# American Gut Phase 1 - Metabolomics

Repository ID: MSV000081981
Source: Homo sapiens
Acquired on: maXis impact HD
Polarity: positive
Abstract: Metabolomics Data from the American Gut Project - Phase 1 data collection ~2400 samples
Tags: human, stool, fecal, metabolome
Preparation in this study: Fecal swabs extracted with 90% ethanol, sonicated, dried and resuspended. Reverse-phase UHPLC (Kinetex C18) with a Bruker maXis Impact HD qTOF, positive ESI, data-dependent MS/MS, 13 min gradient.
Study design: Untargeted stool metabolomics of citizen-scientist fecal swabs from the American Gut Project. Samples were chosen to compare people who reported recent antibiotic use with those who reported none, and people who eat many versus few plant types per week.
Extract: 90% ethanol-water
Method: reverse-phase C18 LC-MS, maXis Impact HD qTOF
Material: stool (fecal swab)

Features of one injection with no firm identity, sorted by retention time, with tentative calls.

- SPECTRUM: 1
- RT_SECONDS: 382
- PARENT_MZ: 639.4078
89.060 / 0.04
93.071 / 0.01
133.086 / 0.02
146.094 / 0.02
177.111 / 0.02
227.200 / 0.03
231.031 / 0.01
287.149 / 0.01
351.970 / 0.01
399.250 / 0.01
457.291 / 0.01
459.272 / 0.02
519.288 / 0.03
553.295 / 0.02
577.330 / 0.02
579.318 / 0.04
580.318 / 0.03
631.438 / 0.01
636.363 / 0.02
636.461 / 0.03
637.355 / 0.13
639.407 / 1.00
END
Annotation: Ion formula probably C35H59O10+. This scan alone may not settle the call.

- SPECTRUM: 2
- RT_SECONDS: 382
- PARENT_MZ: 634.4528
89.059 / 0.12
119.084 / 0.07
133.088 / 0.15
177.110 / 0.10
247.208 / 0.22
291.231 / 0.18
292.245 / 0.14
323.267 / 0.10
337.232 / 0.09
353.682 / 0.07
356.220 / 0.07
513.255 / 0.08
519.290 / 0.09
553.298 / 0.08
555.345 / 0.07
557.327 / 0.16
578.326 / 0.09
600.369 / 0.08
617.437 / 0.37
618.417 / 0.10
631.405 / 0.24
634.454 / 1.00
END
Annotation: Ion formula probably C33H64NO10+.

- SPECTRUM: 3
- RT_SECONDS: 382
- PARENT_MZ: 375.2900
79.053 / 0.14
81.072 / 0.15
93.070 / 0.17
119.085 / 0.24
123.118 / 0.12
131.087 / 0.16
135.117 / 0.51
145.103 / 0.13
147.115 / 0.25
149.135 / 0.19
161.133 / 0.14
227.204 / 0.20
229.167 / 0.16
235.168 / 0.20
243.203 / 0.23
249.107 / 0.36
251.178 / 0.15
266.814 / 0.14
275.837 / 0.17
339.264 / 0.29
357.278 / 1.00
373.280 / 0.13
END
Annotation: Ion formula C24H39O3+; adduct and structure open.

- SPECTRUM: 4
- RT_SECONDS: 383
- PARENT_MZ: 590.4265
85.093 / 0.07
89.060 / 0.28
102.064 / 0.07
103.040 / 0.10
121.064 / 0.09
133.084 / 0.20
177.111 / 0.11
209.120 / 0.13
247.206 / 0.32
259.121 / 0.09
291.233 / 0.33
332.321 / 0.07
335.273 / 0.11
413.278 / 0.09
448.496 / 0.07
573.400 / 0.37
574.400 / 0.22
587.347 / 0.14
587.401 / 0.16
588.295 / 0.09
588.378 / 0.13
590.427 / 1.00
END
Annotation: Ion formula probably C31H60NO9+.

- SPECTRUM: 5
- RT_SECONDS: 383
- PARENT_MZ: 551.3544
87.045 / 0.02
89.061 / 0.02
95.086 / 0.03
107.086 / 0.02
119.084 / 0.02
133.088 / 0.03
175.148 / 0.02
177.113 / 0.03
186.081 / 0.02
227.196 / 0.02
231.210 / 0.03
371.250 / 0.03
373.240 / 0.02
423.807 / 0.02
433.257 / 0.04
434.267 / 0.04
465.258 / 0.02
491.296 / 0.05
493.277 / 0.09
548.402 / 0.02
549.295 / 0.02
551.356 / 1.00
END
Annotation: Ion formula probably C31H51O8+. This scan alone may not settle the call.

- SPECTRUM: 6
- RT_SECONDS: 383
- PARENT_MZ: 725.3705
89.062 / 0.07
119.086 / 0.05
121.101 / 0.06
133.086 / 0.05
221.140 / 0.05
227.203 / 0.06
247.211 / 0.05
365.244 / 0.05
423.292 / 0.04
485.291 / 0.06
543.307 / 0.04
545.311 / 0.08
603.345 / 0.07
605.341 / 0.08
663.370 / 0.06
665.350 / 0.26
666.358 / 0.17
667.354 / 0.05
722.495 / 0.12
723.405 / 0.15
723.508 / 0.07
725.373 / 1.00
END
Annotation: Ion formula probably C35H58NaO14+. This scan alone may not settle the call.

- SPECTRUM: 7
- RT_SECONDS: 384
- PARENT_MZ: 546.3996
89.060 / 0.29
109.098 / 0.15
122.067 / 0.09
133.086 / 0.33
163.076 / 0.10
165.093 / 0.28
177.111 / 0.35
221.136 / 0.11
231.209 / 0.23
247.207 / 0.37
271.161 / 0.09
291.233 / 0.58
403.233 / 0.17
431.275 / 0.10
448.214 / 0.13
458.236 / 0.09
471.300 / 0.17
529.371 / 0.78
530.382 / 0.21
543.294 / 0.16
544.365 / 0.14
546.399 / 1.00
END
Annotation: Ion C29H56NO8+, likely [M+NH4]+ of C29H52O8; structure open. Likely class: Phenol ethers. (p = 0.75).
Fragment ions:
  m/z 546.399 C29H56NO8+ precursor
  m/z 529.371 C29H53O8+ (loss of NH3)
  m/z 403.233 C20H35O8+
  m/z 291.233 C19H31O2+
  m/z 247.207 C17H27O+
  m/z 231.209 C17H27+
  m/z 163.076 C10H11O2+
Ranked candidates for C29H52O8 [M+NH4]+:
  48% CCCCCCCCCc1ccc(OCCOCCOCCOCCOCCOCCOCCO)cc1
  5% CCCCCCCCCc1ccccc1OCCOCCOCCOCCOCCOCCOCCO
  3% CC(C)CCCCCCc1ccccc1OCCOCCOCCOCCOCCOCCOCCO
  44% none of these

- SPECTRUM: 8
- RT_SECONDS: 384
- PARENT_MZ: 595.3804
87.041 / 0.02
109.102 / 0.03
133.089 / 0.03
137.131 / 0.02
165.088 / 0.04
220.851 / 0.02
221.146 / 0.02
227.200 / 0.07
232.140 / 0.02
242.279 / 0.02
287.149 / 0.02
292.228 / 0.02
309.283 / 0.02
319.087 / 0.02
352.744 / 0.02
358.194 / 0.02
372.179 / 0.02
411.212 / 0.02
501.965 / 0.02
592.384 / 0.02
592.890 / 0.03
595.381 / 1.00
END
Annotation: Ion formula probably C31H56NaO9+. This scan alone may not settle the call.

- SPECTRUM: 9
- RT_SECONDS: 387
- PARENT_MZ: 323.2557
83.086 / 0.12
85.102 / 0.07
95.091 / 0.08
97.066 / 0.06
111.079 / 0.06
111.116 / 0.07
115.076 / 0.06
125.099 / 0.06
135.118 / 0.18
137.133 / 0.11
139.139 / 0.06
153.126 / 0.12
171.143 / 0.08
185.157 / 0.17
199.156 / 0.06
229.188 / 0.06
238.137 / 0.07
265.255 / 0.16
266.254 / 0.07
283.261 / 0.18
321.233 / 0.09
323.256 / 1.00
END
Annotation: Ion formula probably C20H35O3+. This scan alone may not settle the call.

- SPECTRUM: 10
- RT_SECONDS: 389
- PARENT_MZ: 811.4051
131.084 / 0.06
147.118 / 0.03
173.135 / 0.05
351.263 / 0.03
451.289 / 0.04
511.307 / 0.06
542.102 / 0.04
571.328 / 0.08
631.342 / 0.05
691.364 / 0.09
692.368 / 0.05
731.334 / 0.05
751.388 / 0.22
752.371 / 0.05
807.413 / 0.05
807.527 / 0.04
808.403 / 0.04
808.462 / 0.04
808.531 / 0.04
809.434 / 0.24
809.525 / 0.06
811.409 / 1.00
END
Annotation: Ion formula probably C41H63O16+. This scan alone may not settle the call.

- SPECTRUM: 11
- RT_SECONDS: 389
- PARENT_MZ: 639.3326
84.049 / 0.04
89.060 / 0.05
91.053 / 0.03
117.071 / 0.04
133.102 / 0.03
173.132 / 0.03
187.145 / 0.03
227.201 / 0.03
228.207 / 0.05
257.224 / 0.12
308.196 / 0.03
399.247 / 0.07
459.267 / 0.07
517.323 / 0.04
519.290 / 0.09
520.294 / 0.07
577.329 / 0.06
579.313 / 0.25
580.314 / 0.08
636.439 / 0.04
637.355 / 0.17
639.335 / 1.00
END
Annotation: Ion formula probably C31H52NaO12+. This scan alone may not settle the call. (p = 0.79).
Fragment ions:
  m/z 639.335 C31H52NaO12+ precursor
  m/z 579.313 C29H48NaO10+ (loss of C2H4O2)
  m/z 519.290 C27H44NaO8+
  m/z 517.323 C23H49O12+
  m/z 399.247 C23H36NaO4+
  m/z 227.201 C14H27O2+
  m/z 173.132 C13H17+
  m/z 133.102 C10H13+
  m/z 91.053 C7H7+
  m/z 89.060 C4H9O2+

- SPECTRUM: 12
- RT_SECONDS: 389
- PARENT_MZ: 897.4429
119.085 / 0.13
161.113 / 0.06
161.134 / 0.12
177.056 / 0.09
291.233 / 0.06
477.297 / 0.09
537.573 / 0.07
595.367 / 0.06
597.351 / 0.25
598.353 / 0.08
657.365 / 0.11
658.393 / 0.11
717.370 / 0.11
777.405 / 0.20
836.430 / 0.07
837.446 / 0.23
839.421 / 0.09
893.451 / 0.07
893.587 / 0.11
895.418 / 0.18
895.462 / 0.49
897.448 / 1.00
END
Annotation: Ion formula probably C43H70NaO18+. This scan alone may not settle the call.

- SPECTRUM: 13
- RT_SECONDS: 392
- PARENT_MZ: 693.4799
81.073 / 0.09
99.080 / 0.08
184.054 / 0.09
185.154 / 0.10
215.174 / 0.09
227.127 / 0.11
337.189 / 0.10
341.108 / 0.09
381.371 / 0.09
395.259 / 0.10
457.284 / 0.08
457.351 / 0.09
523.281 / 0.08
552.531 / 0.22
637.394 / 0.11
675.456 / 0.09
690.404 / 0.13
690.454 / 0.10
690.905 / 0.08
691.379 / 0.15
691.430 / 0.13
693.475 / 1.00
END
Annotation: Ion formula probably C36H69O12+. This scan alone may not settle the call.

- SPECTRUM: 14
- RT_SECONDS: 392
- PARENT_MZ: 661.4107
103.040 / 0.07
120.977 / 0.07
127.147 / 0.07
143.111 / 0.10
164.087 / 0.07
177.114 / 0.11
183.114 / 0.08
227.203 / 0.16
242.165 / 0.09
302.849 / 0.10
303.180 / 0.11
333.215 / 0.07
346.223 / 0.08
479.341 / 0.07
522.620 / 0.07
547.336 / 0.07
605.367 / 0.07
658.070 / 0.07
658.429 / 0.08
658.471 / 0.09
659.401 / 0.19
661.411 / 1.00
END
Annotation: Ion formula probably C34H61O12+. This scan alone may not settle the call.

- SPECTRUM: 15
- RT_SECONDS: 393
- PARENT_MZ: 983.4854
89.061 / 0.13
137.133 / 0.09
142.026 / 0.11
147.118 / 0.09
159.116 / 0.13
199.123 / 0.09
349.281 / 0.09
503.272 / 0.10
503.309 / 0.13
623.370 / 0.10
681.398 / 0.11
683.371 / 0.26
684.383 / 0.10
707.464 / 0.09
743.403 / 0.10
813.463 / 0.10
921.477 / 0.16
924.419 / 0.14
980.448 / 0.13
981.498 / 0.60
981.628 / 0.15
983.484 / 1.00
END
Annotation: Ion formula probably C47H76NaO20+. This scan alone may not settle the call.
